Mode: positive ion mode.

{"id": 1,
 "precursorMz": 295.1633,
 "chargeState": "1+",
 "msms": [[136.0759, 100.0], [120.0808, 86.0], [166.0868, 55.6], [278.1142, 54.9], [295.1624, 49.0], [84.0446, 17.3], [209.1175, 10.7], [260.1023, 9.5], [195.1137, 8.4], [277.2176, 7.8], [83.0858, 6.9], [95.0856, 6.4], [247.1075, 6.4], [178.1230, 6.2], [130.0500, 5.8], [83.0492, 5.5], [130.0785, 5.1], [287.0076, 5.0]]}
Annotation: Tentatively H-Tyr-Leu-OH, CC(C)CC(NC(=O)C(N)Cc1ccc(O)cc1)C(=O)O or a related isomer (C15H22N2O4, [M+H]+). This scan alone may not settle the call. (p = 0.62). RT = 93 s.
Peak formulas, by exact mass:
83.0492: C5H7O+
83.0858: C6H11+
84.0446: C4H6NO+
95.0856: C7H11+
120.0808: C8H10N+
130.0500: C5H8NO3+
136.0759: C8H10NO+
166.0868: C9H12NO2+
178.1230: C11H16NO+
195.1137: C10H15N2O2+
209.1175: C12H17O3+ (C3H6N2O lost)
247.1075: C13H15N2O3+ (C2H8O lost)
295.1624: C15H23N2O4+ (precursor)

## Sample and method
Sample origin: Homo sapiens
Instrument: Q Exactive
Preparation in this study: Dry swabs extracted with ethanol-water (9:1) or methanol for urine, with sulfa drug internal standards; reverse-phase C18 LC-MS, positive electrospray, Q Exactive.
Material: feces
Method: C18 positive ESI, Q Exactive
Extract: ethanol-water (9:1)
Clinical group: healthy
Study: Amerindians UrbanizationGradient
Tags: feces, urine, skin, urban
